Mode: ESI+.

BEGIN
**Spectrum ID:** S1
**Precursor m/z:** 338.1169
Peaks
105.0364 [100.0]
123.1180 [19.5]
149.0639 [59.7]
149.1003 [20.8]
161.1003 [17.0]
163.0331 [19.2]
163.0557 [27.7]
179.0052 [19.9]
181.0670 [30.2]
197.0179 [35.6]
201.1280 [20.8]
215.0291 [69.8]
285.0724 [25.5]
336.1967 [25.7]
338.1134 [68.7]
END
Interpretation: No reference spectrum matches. Ranked ion formulas (unconfirmed): C16H18F2N3OS+ (94% of fragment height). The first would be C16H17F2N3OS as [M+H]+. Under C16H18F2N3OS+: peaks explained: 201.1280 C14H17O+, 123.1180 C9H15+, 105.0364 C4H9OS+. Elutes at 304 s.

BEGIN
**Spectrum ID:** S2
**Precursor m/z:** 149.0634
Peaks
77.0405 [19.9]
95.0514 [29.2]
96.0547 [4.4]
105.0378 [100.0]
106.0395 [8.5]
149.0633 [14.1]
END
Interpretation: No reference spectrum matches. Ranked ion formulas (unconfirmed): C6H13O2S+ (57% of fragment height). Elutes at 309 s.

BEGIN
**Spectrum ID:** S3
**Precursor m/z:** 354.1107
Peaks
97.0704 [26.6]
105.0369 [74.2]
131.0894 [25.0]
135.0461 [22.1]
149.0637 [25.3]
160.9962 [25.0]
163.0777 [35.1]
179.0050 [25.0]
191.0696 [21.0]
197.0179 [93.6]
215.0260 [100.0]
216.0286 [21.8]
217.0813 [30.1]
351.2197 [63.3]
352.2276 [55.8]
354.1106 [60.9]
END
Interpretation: Likely metal adduct ion. This scan alone may not settle the call. Elutes at 310 s.

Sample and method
Organism: Homo sapiens
Acquired on: maXis
Preparation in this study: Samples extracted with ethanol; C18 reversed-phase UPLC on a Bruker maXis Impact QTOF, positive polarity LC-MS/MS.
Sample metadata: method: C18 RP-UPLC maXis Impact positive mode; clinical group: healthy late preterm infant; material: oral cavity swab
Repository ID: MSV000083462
